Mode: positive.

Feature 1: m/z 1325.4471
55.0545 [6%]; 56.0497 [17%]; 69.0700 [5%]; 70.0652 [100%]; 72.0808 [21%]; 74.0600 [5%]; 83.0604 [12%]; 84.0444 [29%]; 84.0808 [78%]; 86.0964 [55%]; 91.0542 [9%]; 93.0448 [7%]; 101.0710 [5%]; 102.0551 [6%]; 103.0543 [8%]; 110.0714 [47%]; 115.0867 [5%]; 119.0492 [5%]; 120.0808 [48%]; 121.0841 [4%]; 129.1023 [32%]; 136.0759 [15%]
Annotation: Low-mass fragments fit 136.0759 C8H10NO+, 129.1023 C6H13N2O+, 120.0808 C8H10N+, 110.0714 C5H8N3+, 103.0543 C8H7+, 102.0551 C4H8NO2+, 101.0710 C4H9N2O+, 93.0448 C5H5N2+, 91.0542 C7H7+, 86.0964 C5H12N+, 84.0808 C5H10N+, 84.0444 C4H6NO+, 83.0604 C4H7N2+, 74.0600 C3H8NO+, 72.0808 C4H10N+, 70.0652 C4H8N+, 69.0700 C5H9+, 56.0497 C3H6N+, 55.0545 C4H7+. Formula: undetermined. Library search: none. It comes off at 5.1 min.

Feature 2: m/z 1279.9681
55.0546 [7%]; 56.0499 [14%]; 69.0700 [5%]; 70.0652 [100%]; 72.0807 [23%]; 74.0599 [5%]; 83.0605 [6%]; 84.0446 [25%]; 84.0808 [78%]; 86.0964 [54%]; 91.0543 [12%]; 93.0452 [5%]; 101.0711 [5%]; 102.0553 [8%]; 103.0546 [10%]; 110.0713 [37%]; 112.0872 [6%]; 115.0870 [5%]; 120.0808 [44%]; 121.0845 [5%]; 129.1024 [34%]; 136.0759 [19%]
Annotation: Low-mass fragments fit 136.0759 C8H10NO+, 129.1024 C6H13N2O+, 120.0808 C8H10N+, 115.0870 C5H11N2O+, 112.0872 C5H10N3+, 110.0713 C5H8N3+, 103.0546 C8H7+, 102.0553 C4H8NO2+, 93.0452 C5H5N2+, 91.0543 C7H7+, 86.0964 C5H12N+, 84.0808 C5H10N+, 84.0446 C4H6NO+, 83.0605 C4H7N2+, 74.0599 C3H8NO+, 72.0807 C4H10N+, 70.0652 C4H8N+, 56.0499 C3H6N+, 55.0546 C4H7+. Formula: undetermined. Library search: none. It comes off at 5.1 min.

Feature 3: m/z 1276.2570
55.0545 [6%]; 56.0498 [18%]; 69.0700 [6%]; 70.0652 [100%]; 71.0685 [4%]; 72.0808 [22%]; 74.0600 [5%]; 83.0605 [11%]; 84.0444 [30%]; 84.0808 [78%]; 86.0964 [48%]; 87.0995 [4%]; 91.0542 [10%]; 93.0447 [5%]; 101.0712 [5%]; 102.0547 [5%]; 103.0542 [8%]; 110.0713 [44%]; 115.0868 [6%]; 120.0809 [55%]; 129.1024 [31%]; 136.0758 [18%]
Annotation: Low-mass fragments fit 136.0758 C8H10NO+, 129.1024 C6H13N2O+, 120.0809 C8H10N+, 115.0868 C5H11N2O+, 110.0713 C5H8N3+, 103.0542 C8H7+, 102.0547 C4H8NO2+, 101.0712 C4H9N2O+, 91.0542 C7H7+, 86.0964 C5H12N+, 84.0808 C5H10N+, 84.0444 C4H6NO+, 83.0605 C4H7N2+, 74.0600 C3H8NO+, 72.0808 C4H10N+, 70.0652 C4H8N+, 69.0700 C5H9+, 56.0498 C3H6N+, 55.0545 C4H7+. Formula: undetermined. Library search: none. It comes off at 5.1 min.

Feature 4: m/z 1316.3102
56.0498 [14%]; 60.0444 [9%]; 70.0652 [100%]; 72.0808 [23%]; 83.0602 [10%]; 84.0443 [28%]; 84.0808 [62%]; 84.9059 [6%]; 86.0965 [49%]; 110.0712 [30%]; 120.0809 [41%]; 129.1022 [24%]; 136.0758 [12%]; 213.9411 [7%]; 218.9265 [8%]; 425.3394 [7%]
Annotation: Low-mass fragments fit 136.0758 C8H10NO+, 129.1022 C6H13N2O+, 120.0809 C8H10N+, 110.0712 C5H8N3+, 86.0965 C5H12N+, 84.0808 C5H10N+, 84.0443 C4H6NO+, 83.0602 C4H7N2+, 72.0808 C4H10N+, 70.0652 C4H8N+, 60.0444 C2H6NO+, 56.0498 C3H6N+. Formula: undetermined. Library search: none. It comes off at 5.2 min.

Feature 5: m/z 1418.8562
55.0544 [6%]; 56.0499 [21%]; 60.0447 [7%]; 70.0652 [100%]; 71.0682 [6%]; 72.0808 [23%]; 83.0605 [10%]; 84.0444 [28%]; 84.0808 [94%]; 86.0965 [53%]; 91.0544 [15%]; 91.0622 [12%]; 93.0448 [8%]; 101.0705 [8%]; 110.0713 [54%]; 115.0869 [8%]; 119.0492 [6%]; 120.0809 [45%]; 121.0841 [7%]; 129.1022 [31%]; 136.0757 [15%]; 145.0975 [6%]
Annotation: Low-mass fragments fit 145.0975 C6H13N2O2+, 136.0757 C8H10NO+, 129.1022 C6H13N2O+, 120.0809 C8H10N+, 115.0869 C5H11N2O+, 110.0713 C5H8N3+, 101.0705 C4H9N2O+, 93.0448 C5H5N2+, 91.0544 C7H7+, 86.0965 C5H12N+, 84.0808 C5H10N+, 84.0444 C4H6NO+, 83.0605 C4H7N2+, 72.0808 C4H10N+, 70.0652 C4H8N+, 60.0447 C2H6NO+, 56.0499 C3H6N+, 55.0544 C4H7+. Formula: undetermined. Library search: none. It comes off at 5.2 min.

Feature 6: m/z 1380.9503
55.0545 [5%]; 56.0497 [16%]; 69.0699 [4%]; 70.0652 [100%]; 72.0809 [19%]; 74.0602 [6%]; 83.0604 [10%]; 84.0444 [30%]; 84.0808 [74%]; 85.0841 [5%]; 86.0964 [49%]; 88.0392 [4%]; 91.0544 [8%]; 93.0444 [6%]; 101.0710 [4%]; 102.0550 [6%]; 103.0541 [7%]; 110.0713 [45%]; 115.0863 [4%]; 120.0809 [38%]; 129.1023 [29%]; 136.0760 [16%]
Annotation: Low-mass fragments fit 136.0760 C8H10NO+, 129.1023 C6H13N2O+, 120.0809 C8H10N+, 110.0713 C5H8N3+, 103.0541 C8H7+, 102.0550 C4H8NO2+, 93.0444 C5H5N2+, 91.0544 C7H7+, 86.0964 C5H12N+, 84.0808 C5H10N+, 84.0444 C4H6NO+, 83.0604 C4H7N2+, 74.0602 C3H8NO+, 72.0809 C4H10N+, 70.0652 C4H8N+, 56.0497 C3H6N+, 55.0545 C4H7+. Formula: undetermined. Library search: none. It comes off at 5.2 min.

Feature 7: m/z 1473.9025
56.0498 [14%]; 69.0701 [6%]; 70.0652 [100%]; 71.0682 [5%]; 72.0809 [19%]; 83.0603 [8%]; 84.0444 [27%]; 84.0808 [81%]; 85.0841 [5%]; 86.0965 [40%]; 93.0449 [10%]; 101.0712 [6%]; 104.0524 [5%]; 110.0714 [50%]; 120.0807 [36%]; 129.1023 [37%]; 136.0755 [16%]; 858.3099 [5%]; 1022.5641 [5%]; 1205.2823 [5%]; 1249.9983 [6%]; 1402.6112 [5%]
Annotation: Low-mass fragments fit 136.0755 C8H10NO+, 129.1023 C6H13N2O+, 120.0807 C8H10N+, 110.0714 C5H8N3+, 101.0712 C4H9N2O+, 93.0449 C5H5N2+, 86.0965 C5H12N+, 84.0808 C5H10N+, 84.0444 C4H6NO+, 83.0603 C4H7N2+, 72.0809 C4H10N+, 70.0652 C4H8N+, 69.0701 C5H9+, 56.0498 C3H6N+. Formula: undetermined. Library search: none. It comes off at 5.2 min.

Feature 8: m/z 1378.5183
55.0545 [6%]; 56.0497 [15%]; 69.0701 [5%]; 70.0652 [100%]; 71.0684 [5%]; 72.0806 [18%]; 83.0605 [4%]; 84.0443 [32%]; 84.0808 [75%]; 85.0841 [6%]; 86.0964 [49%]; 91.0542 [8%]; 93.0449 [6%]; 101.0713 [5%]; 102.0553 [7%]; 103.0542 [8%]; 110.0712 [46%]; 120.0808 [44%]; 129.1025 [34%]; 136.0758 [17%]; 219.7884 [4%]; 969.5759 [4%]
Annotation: Low-mass fragments fit 136.0758 C8H10NO+, 129.1025 C6H13N2O+, 120.0808 C8H10N+, 110.0712 C5H8N3+, 103.0542 C8H7+, 102.0553 C4H8NO2+, 101.0713 C4H9N2O+, 93.0449 C5H5N2+, 91.0542 C7H7+, 86.0964 C5H12N+, 84.0808 C5H10N+, 84.0443 C4H6NO+, 72.0806 C4H10N+, 70.0652 C4H8N+, 56.0497 C3H6N+, 55.0545 C4H7+. Formula: undetermined. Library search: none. It comes off at 5.2 min.

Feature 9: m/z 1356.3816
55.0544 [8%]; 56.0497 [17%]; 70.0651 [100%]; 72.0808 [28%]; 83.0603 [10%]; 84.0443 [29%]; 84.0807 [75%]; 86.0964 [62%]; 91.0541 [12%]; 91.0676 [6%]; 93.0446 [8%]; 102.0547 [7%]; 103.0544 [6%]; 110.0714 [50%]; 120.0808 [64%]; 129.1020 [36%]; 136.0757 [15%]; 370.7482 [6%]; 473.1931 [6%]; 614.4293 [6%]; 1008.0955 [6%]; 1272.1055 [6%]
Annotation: Low-mass fragments fit 136.0757 C8H10NO+, 129.1020 C6H13N2O+, 120.0808 C8H10N+, 110.0714 C5H8N3+, 103.0544 C8H7+, 102.0547 C4H8NO2+, 93.0446 C5H5N2+, 91.0541 C7H7+, 86.0964 C5H12N+, 84.0807 C5H10N+, 84.0443 C4H6NO+, 83.0603 C4H7N2+, 72.0808 C4H10N+, 70.0651 C4H8N+, 56.0497 C3H6N+, 55.0544 C4H7+. Formula: undetermined. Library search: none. It comes off at 5.2 min.

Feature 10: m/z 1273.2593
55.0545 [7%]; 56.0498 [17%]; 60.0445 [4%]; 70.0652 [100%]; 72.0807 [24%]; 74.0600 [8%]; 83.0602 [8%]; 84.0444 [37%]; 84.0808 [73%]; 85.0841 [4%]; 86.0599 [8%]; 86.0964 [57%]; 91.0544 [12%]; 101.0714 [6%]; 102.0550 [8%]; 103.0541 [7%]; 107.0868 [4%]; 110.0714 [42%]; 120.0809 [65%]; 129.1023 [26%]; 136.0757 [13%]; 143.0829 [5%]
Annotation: Low-mass fragments fit 136.0757 C8H10NO+, 129.1023 C6H13N2O+, 120.0809 C8H10N+, 110.0714 C5H8N3+, 103.0541 C8H7+, 102.0550 C4H8NO2+, 101.0714 C4H9N2O+, 91.0544 C7H7+, 86.0964 C5H12N+, 86.0599 C4H8NO+, 84.0808 C5H10N+, 84.0444 C4H6NO+, 83.0602 C4H7N2+, 74.0600 C3H8NO+, 72.0807 C4H10N+, 70.0652 C4H8N+, 56.0498 C3H6N+, 55.0545 C4H7+. Formula: undetermined. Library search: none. It comes off at 5.3 min.

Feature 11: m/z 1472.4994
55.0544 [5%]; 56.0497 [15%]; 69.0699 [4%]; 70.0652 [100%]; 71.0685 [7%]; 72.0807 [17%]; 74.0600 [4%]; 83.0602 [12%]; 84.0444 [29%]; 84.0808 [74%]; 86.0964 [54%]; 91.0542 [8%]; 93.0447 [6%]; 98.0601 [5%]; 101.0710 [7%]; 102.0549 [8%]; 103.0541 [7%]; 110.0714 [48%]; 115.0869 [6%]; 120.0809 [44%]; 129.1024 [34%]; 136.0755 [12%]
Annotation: Low-mass fragments fit 136.0755 C8H10NO+, 129.1024 C6H13N2O+, 120.0809 C8H10N+, 115.0869 C5H11N2O+, 110.0714 C5H8N3+, 103.0541 C8H7+, 102.0549 C4H8NO2+, 101.0710 C4H9N2O+, 93.0447 C5H5N2+, 91.0542 C7H7+, 86.0964 C5H12N+, 84.0808 C5H10N+, 84.0444 C4H6NO+, 83.0602 C4H7N2+, 72.0807 C4H10N+, 70.0652 C4H8N+, 56.0497 C3H6N+. Formula: undetermined. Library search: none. It comes off at 5.3 min.

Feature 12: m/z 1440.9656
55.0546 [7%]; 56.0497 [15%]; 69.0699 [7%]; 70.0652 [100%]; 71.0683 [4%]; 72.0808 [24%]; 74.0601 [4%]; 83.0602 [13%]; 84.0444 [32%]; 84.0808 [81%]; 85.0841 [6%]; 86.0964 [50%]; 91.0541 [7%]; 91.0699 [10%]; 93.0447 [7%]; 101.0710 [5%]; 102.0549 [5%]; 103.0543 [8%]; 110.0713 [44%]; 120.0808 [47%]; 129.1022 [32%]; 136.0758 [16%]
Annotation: Low-mass fragments fit 136.0758 C8H10NO+, 129.1022 C6H13N2O+, 120.0808 C8H10N+, 110.0713 C5H8N3+, 103.0543 C8H7+, 101.0710 C4H9N2O+, 93.0447 C5H5N2+, 91.0541 C7H7+, 86.0964 C5H12N+, 84.0808 C5H10N+, 84.0444 C4H6NO+, 83.0602 C4H7N2+, 72.0808 C4H10N+, 70.0652 C4H8N+, 69.0699 C5H9+, 56.0497 C3H6N+, 55.0546 C4H7+. Formula: undetermined. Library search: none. It comes off at 5.3 min.

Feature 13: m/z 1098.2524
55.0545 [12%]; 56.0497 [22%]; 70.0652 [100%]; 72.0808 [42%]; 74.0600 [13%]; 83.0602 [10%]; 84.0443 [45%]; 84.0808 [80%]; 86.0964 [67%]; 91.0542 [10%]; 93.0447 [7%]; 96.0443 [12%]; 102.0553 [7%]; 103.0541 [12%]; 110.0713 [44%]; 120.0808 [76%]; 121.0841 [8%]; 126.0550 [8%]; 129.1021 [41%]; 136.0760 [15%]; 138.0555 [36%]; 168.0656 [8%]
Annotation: Low-mass fragments fit 168.0656 C8H10NO3+, 136.0760 C8H10NO+, 129.1021 C6H13N2O+, 126.0550 C6H8NO2+, 120.0808 C8H10N+, 110.0713 C5H8N3+, 103.0541 C8H7+, 102.0553 C4H8NO2+, 96.0443 C5H6NO+, 93.0447 C5H5N2+, 91.0542 C7H7+, 86.0964 C5H12N+, 84.0808 C5H10N+, 84.0443 C4H6NO+, 83.0602 C4H7N2+, 74.0600 C3H8NO+, 72.0808 C4H10N+, 70.0652 C4H8N+, 56.0497 C3H6N+, 55.0545 C4H7+. Formula: undetermined. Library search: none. It comes off at 5.3 min.

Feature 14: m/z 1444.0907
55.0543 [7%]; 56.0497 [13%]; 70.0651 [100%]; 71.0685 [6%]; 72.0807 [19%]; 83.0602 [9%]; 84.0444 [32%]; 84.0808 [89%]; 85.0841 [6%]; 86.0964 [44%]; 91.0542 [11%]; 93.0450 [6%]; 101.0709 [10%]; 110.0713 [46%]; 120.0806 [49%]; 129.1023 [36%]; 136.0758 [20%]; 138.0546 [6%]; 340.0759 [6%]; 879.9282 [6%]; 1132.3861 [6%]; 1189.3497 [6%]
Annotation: Low-mass fragments fit 138.0546 C7H8NO2+, 136.0758 C8H10NO+, 129.1023 C6H13N2O+, 120.0806 C8H10N+, 110.0713 C5H8N3+, 101.0709 C4H9N2O+, 93.0450 C5H5N2+, 91.0542 C7H7+, 86.0964 C5H12N+, 84.0808 C5H10N+, 84.0444 C4H6NO+, 83.0602 C4H7N2+, 72.0807 C4H10N+, 70.0651 C4H8N+, 56.0497 C3H6N+, 55.0543 C4H7+. Formula: undetermined. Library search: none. It comes off at 5.3 min.

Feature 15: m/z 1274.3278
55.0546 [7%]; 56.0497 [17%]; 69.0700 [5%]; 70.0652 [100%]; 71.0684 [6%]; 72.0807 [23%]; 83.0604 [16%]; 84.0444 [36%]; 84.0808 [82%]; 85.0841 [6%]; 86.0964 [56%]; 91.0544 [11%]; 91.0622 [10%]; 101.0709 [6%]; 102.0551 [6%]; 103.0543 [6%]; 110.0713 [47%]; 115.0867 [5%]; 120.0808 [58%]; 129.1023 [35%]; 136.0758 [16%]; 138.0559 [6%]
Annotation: Low-mass fragments fit 136.0758 C8H10NO+, 129.1023 C6H13N2O+, 120.0808 C8H10N+, 115.0867 C5H11N2O+, 110.0713 C5H8N3+, 103.0543 C8H7+, 102.0551 C4H8NO2+, 101.0709 C4H9N2O+, 91.0544 C7H7+, 86.0964 C5H12N+, 84.0808 C5H10N+, 84.0444 C4H6NO+, 83.0604 C4H7N2+, 72.0807 C4H10N+, 70.0652 C4H8N+, 69.0700 C5H9+, 56.0497 C3H6N+, 55.0546 C4H7+. Formula: undetermined. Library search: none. It comes off at 5.3 min.

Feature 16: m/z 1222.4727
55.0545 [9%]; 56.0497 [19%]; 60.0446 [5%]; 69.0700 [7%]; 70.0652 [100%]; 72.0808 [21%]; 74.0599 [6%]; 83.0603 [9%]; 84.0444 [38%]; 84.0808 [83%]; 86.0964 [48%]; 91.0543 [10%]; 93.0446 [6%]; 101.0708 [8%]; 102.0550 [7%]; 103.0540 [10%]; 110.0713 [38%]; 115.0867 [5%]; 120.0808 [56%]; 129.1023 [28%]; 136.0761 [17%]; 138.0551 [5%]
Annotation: Low-mass fragments fit 138.0551 C7H8NO2+, 136.0761 C8H10NO+, 129.1023 C6H13N2O+, 120.0808 C8H10N+, 115.0867 C5H11N2O+, 110.0713 C5H8N3+, 103.0540 C8H7+, 102.0550 C4H8NO2+, 101.0708 C4H9N2O+, 93.0446 C5H5N2+, 91.0543 C7H7+, 86.0964 C5H12N+, 84.0808 C5H10N+, 84.0444 C4H6NO+, 83.0603 C4H7N2+, 74.0599 C3H8NO+, 72.0808 C4H10N+, 70.0652 C4H8N+, 69.0700 C5H9+, 60.0446 C2H6NO+, 56.0497 C3H6N+, 55.0545 C4H7+. Formula: undetermined. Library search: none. It comes off at 5.3 min.

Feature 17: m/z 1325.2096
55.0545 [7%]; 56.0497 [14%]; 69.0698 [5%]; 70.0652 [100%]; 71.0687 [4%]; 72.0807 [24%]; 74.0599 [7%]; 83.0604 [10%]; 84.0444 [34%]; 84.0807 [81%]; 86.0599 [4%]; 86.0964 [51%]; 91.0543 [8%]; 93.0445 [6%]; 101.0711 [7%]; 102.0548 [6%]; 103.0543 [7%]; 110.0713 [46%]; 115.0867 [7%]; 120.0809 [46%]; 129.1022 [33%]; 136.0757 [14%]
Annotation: Low-mass fragments fit 136.0757 C8H10NO+, 129.1022 C6H13N2O+, 120.0809 C8H10N+, 115.0867 C5H11N2O+, 110.0713 C5H8N3+, 103.0543 C8H7+, 102.0548 C4H8NO2+, 101.0711 C4H9N2O+, 93.0445 C5H5N2+, 91.0543 C7H7+, 86.0964 C5H12N+, 84.0807 C5H10N+, 84.0444 C4H6NO+, 83.0604 C4H7N2+, 74.0599 C3H8NO+, 72.0807 C4H10N+, 70.0652 C4H8N+, 69.0698 C5H9+, 56.0497 C3H6N+, 55.0545 C4H7+. Formula: undetermined. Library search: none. It comes off at 5.3 min.

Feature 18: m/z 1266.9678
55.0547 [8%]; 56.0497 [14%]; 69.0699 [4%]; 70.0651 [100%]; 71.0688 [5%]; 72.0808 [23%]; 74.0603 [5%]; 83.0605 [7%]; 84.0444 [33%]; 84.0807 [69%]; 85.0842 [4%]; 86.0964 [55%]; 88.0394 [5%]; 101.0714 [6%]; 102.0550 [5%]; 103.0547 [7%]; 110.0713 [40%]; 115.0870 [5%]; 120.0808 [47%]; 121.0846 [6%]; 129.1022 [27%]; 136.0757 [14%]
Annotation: Low-mass fragments fit 136.0757 C8H10NO+, 129.1022 C6H13N2O+, 120.0808 C8H10N+, 115.0870 C5H11N2O+, 110.0713 C5H8N3+, 103.0547 C8H7+, 101.0714 C4H9N2O+, 86.0964 C5H12N+, 84.0807 C5H10N+, 84.0444 C4H6NO+, 83.0605 C4H7N2+, 74.0603 C3H8NO+, 72.0808 C4H10N+, 70.0651 C4H8N+, 56.0497 C3H6N+, 55.0547 C4H7+. Formula: undetermined. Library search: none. It comes off at 5.4 min.

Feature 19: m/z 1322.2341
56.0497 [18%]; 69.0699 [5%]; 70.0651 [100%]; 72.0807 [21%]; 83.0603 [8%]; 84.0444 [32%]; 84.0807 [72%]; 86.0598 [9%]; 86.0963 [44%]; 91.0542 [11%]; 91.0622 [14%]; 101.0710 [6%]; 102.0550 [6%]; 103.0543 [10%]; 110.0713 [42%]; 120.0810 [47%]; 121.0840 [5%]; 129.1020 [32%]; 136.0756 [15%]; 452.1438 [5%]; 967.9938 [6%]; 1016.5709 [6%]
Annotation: Low-mass fragments fit 136.0756 C8H10NO+, 129.1020 C6H13N2O+, 120.0810 C8H10N+, 110.0713 C5H8N3+, 103.0543 C8H7+, 102.0550 C4H8NO2+, 101.0710 C4H9N2O+, 91.0542 C7H7+, 86.0963 C5H12N+, 86.0598 C4H8NO+, 84.0807 C5H10N+, 84.0444 C4H6NO+, 83.0603 C4H7N2+, 72.0807 C4H10N+, 70.0651 C4H8N+, 69.0699 C5H9+, 56.0497 C3H6N+. Formula: undetermined. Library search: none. It comes off at 5.4 min.

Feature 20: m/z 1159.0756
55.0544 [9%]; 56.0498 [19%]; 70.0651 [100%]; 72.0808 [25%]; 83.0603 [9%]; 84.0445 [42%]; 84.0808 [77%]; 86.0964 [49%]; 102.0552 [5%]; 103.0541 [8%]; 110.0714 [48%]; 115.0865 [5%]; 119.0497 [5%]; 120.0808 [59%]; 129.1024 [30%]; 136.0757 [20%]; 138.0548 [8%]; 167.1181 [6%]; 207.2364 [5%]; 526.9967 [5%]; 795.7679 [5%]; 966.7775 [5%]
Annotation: Low-mass fragments fit 167.1181 C9H15N2O+, 138.0548 C7H8NO2+, 136.0757 C8H10NO+, 129.1024 C6H13N2O+, 120.0808 C8H10N+, 115.0865 C5H11N2O+, 110.0714 C5H8N3+, 103.0541 C8H7+, 102.0552 C4H8NO2+, 86.0964 C5H12N+, 84.0808 C5H10N+, 84.0445 C4H6NO+, 83.0603 C4H7N2+, 72.0808 C4H10N+, 70.0651 C4H8N+, 56.0498 C3H6N+, 55.0544 C4H7+. Formula: undetermined. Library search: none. It comes off at 5.4 min.

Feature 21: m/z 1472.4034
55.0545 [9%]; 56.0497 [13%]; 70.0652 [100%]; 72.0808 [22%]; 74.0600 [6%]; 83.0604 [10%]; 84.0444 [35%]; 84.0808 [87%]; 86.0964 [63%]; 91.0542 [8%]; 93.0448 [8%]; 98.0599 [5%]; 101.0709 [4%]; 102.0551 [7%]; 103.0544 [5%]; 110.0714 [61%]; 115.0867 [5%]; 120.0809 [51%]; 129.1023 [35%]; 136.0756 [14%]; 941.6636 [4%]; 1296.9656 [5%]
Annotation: Low-mass fragments fit 136.0756 C8H10NO+, 129.1023 C6H13N2O+, 120.0809 C8H10N+, 115.0867 C5H11N2O+, 110.0714 C5H8N3+, 102.0551 C4H8NO2+, 93.0448 C5H5N2+, 91.0542 C7H7+, 86.0964 C5H12N+, 84.0808 C5H10N+, 84.0444 C4H6NO+, 83.0604 C4H7N2+, 74.0600 C3H8NO+, 72.0808 C4H10N+, 70.0652 C4H8N+, 56.0497 C3H6N+, 55.0545 C4H7+. Formula: undetermined. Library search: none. It comes off at 5.4 min.

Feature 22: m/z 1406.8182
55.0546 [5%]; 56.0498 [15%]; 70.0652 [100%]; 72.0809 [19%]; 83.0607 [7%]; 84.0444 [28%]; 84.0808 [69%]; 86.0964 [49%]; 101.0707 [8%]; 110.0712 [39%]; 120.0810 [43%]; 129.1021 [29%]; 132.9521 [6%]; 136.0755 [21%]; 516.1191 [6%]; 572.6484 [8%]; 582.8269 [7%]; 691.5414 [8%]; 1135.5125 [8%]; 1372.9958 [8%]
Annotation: Low-mass fragments fit 136.0755 C8H10NO+, 129.1021 C6H13N2O+, 120.0810 C8H10N+, 110.0712 C5H8N3+, 101.0707 C4H9N2O+, 86.0964 C5H12N+, 84.0808 C5H10N+, 84.0444 C4H6NO+, 83.0607 C4H7N2+, 72.0809 C4H10N+, 70.0652 C4H8N+, 56.0498 C3H6N+. Formula: undetermined. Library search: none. It comes off at 5.4 min.

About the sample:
Organism or sample type: Mus musculus
Mass spectrometer: Q Exactive
Study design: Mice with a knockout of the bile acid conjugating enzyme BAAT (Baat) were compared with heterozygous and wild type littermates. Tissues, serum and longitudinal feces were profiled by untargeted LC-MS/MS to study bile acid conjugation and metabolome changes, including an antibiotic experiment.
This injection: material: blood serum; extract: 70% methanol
Data set: BAAT knockout mouse metabolome
